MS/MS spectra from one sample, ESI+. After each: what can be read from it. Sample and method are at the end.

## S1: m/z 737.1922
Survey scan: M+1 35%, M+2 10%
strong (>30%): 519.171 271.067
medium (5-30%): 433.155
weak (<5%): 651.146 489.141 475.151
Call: Ranked ion formulas (unconfirmed): C44H34O9P+, score 0.27. tR 3039 s. CE 35.

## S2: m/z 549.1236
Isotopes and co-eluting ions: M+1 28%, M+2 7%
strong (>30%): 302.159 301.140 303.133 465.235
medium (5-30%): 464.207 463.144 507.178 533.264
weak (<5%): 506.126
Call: Best ion formula, uncertain: C25H25O14+. A better scan would help confirm this. Some main peaks are unassigned, so the spectrum may be mixed. tR 3043 s. CE 35.

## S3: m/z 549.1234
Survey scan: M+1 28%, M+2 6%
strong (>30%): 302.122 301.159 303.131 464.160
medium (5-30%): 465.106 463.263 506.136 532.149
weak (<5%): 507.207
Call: Best ion formula, uncertain: C25H25O14+. A better scan would help confirm this. tR 3045 s. CE 35.

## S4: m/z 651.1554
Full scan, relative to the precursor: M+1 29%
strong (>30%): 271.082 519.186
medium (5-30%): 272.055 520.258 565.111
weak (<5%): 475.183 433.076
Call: Ranked ion formulas (unconfirmed): C26H33N2NaO14P+, score 0.08. tR 3045 s. CE 35.

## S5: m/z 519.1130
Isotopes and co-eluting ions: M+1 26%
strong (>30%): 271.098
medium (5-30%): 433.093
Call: Best ion formula, uncertain: C24H23O13+. Estimated probability 0.64. tR 3048 s. CE 35.
Peaks:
271.098 = C16H15O4+

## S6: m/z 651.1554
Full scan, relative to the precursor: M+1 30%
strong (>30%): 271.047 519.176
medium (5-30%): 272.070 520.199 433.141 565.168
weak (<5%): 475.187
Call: Composition C29H31O17+; not identified further. A better scan would help confirm this. tR 3051 s. CE 35.

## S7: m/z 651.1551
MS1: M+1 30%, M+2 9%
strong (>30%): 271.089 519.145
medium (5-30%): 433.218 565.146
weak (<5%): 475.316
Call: Composition C29H31O17+; not identified further. A better scan would help confirm this. Some main peaks are unassigned, so the spectrum may be mixed. tR 3053 s. CE 35.

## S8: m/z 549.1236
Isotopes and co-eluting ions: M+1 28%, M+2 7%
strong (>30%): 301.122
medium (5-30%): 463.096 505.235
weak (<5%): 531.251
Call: Best ion formula, uncertain: C25H25O14+. A better scan would help confirm this. Estimated probability 0.85. tR 3056 s. CE 35.
Candidates, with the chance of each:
Peonidin 3-(6''-malonyl-glucoside), COc1cc(-c2[o+]c3cc(O)cc(O)c3cc2OC2OC(COC(=O)CC(=O)O)C(O)C(O)C2O)ccc1O as [M]+, p=12%
Luteolin 4'-methyl ether 7-(6''-malonylglucoside), COc1ccc(-c2cc(=O)c3c(O)cc(OC4OC(COC(=O)CC(=O)O)C(O)C(O)C4O)cc3o2)cc1O as [M+H]+, p=4%
Chrysoeriol 7-O-(6''-malonyl-glucoside), COc1cc(-c2cc(=O)c3c(O)cc(OC4OC(COC(=O)CC(=O)O)C(O)C(O)C4O)cc3o2)ccc1O as [M+H]+, p=4%
COc1c(OC2OC(COC(=O)CC(=O)O)C(O)C(O)C2O)cc2occ(-c3ccc(O)cc3)c(=O)c2c1O as [M+H]+, p=3%
other, p=77%
Peaks:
301.122 = C21H17O2+

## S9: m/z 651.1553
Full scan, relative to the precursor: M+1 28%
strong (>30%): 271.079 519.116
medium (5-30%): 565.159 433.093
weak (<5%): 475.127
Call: Composition C29H31O17+; not identified further. A better scan would help confirm this. tR 3056 s. CE 35.

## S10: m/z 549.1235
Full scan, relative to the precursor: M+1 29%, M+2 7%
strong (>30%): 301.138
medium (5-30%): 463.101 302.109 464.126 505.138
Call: Best ion formula, uncertain: C25H25O14+. A better scan would help confirm this. Some main peaks are unassigned, so the spectrum may be mixed. tR 3060 s. CE 35.

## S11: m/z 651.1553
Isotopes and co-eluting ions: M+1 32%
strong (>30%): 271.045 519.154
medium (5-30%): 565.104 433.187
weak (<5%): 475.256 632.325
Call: Composition C29H31O17+; not identified further. A better scan would help confirm this. Estimated probability 0.98. tR 3060 s. CE 35.
Peaks:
271.045 = C11H11O8+

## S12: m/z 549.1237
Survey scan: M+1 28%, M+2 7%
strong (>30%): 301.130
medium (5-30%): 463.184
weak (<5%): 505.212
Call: Best ion formula, uncertain: C25H25O14+. A better scan would help confirm this. tR 3063 s. CE 35.

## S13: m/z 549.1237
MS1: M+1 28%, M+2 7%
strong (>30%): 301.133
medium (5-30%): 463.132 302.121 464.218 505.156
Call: Best ion formula, uncertain: C25H25O14+. A better scan would help confirm this. Some main peaks are unassigned, so the spectrum may be mixed. tR 3064 s. CE 35.

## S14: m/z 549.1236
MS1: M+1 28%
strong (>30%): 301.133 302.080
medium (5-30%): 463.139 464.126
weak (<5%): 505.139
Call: Best ion formula, uncertain: C25H25O14+. A better scan would help confirm this. Some main peaks are unassigned, so the spectrum may be mixed. tR 3067 s. CE 35.

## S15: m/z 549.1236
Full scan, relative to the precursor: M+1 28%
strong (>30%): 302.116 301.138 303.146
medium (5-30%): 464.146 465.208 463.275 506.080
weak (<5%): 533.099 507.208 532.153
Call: Best ion formula, uncertain: C25H25O14+. A better scan would help confirm this. tR 3068 s. CE 35.

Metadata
Listed for the study as a whole: Petroselinum crispum, blank sample
MS platform: LTQ-FT (Thermo Fisher Scientific)
Sample: cultivar: Paramount; tissue: shoot; organism: Petroselinum crispum
Data set: LC-MS analysis of parsley
Repository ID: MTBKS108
